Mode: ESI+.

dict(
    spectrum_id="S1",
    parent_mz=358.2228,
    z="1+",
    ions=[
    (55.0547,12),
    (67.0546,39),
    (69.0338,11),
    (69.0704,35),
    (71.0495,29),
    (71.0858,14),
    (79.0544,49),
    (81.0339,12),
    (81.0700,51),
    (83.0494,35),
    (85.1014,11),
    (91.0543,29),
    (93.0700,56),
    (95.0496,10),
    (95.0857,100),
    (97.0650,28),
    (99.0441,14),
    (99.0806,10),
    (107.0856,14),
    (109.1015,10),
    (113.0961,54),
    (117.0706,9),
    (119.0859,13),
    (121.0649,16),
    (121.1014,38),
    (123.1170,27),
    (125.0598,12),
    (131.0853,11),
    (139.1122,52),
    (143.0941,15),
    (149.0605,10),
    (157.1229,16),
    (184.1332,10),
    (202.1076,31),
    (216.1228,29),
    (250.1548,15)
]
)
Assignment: Tentative composition C18H32NO6+. Elutes at 3.1 min.

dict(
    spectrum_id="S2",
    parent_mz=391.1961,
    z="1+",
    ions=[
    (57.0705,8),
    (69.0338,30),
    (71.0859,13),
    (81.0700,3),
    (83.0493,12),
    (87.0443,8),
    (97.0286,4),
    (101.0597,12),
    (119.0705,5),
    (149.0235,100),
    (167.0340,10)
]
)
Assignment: Likely formula C18H30O9 ([M+H]+, ion C18H31O9+). A better scan would help confirm this. Elutes at 3.3 min.

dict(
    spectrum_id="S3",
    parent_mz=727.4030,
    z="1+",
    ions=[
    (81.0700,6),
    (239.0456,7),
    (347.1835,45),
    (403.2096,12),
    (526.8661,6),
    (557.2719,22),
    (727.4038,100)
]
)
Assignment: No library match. Candidate ion formulas, none certain: C34H64O14P+, score 0.26; C39H60NaO11+, score 0.08. By mass alone: 81.0700 C6H9+. Elutes at 4.5 min.

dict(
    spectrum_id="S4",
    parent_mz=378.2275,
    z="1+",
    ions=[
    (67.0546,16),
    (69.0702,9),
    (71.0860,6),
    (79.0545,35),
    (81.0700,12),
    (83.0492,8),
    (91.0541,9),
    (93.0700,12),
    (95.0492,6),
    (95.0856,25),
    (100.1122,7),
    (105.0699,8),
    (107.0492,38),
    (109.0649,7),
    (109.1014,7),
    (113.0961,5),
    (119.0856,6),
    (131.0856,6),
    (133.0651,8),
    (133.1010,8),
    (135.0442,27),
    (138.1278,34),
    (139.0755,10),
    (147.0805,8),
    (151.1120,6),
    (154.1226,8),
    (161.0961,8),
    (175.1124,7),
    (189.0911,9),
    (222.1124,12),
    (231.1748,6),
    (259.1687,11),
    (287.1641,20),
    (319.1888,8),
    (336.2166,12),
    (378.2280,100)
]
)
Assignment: Tentative composition C21H32NO5+. Elutes at 4.3 min.

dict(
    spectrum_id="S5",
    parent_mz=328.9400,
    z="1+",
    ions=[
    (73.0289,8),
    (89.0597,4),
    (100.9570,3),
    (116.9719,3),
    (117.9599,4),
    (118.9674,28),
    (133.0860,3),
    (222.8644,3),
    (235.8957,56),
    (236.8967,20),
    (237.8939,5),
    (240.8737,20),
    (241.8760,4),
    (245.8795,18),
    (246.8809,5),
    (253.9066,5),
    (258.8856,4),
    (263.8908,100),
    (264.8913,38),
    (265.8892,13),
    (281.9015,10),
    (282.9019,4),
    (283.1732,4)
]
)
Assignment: Likely inorganic or metal-containing ion. Elutes at 6.4 min.

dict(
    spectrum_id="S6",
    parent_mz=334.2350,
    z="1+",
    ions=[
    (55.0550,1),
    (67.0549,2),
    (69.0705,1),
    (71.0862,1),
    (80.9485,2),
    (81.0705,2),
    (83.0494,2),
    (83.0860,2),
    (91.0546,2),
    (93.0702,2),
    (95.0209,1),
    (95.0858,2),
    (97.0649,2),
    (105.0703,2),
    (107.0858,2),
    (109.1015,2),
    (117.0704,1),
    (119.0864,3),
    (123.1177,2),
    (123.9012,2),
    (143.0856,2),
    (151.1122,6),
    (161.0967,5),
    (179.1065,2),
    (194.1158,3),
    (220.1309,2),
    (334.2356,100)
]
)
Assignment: Tentative composition C18H33NNaO3+. Another ion of the same compound would help confirm this. Elutes at 3.6 min.

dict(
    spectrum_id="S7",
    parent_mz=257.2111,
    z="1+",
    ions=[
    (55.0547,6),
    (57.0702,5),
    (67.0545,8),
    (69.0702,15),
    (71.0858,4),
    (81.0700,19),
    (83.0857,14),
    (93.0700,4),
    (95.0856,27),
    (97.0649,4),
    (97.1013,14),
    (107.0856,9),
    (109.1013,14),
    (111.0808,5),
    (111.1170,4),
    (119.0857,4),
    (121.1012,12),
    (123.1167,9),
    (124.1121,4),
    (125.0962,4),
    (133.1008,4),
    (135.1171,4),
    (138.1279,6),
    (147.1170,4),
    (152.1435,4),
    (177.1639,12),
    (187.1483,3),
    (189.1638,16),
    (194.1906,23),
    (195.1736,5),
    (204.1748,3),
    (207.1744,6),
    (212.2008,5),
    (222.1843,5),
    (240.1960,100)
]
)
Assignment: The ion is C15H29O3+. Elutes at 3.2 min.

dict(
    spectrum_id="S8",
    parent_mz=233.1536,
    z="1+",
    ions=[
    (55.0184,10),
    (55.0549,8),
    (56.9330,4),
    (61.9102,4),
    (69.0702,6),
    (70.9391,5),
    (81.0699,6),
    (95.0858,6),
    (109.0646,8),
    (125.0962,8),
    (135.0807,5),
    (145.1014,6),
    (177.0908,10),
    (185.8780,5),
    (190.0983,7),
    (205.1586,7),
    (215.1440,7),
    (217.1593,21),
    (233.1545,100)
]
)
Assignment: Main product ions: 177.0908 C11H13O2+, 125.0962 C8H13O+, 55.0184 C3H3O+. The ion is C15H21O2+. Elutes at 4.5 min.

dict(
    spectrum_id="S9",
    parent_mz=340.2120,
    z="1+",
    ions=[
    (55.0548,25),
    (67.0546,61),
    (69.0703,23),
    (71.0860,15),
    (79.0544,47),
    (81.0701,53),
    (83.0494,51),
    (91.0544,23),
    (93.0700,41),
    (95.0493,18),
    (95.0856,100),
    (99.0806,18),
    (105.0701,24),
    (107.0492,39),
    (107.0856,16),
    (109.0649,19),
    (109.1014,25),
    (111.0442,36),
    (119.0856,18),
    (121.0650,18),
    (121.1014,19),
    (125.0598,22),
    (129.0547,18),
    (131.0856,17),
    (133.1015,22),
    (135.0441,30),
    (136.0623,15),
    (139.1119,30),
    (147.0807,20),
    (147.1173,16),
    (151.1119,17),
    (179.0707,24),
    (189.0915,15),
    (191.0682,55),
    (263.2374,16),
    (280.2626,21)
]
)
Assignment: Fragments: 95.0856 C7H11+, 67.0546 C5H7+. Tentative composition C18H30NO5+. Elutes at 3.8 min.

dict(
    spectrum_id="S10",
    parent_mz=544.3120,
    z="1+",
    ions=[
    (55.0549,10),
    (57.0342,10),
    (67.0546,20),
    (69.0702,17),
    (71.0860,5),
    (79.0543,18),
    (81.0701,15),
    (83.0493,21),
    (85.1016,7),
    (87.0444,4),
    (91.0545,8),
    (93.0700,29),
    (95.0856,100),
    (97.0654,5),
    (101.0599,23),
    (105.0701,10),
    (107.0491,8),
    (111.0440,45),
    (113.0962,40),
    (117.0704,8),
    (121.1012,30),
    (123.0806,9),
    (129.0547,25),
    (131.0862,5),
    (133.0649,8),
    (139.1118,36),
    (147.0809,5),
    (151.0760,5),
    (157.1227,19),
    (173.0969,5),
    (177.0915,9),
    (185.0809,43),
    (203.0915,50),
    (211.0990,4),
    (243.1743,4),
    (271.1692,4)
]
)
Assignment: Tentative composition C27H46NO10+. Elutes at 3.5 min.

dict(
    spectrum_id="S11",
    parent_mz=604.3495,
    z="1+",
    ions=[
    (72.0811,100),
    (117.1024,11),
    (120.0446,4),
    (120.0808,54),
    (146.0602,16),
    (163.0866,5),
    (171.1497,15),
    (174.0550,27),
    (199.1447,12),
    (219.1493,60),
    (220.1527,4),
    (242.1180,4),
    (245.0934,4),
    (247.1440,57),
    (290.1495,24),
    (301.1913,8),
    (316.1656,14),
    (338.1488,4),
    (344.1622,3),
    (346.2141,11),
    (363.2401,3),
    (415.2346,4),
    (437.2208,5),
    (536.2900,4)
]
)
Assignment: Main product ions: 247.1440 C14H19N2O2+, 219.1493 C13H19N2O+, 72.0811 C4H10N+. [M+H]+ of C34H45N5O5; a weak lead is Nidulanin A, C=CC(C)(C)Nc1ccccc1C(=O)CC1NC(=O)C(C(C)C)NC(=O)C(C(C)C)NC(=O)C(Cc2ccccc2)NC1=O or something close to it. Elutes at 4.7 min.
Ranked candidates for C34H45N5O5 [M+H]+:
- 0.60 Nidulanin A, C=CC(C)(C)Nc1ccccc1C(=O)CC1NC(=O)C(C(C)C)NC(=O)C(C(C)C)NC(=O)C(Cc2ccccc2)NC1=O
- 0.04 C=CC(C)(C)Nc1ccccc1C(=O)CC1NC(=O)C(Cc2ccccc2)NC(=O)C(C(C)C)NC(=O)C(C(C)C)NC1=O
- 0.36 something else

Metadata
Source given for the study: environmental samples
MS platform: Q Exactive
Preparation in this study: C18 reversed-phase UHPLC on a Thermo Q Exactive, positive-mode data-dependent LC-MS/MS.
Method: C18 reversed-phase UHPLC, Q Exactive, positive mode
Data set: EMP 500 Metabolomics
Accession: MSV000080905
